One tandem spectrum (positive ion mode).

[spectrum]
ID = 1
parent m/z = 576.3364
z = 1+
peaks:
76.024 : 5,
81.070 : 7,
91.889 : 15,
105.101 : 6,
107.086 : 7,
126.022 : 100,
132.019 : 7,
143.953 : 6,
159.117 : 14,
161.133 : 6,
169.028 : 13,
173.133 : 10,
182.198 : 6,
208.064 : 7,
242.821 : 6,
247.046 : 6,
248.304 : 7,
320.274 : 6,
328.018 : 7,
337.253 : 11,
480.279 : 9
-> Fragments with one fitting formula: 173.133 C13H17+, 161.133 C12H17+, 159.117 C12H15+, 107.086 C8H11+, 81.070 C6H9+. It comes off at 3.2 min.

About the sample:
Species: Mus musculus
Acquired on: Q Exactive
Preparation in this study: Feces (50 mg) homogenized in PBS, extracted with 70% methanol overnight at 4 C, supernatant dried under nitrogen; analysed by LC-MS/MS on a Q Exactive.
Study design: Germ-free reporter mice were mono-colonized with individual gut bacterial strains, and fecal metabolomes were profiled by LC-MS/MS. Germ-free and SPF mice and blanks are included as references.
Treatment: mono-colonized with Enterococcus faecium
Material: feces
Study: Mono-Colonized GF Reporter Mice
Keywords: Germ-free, Mouse
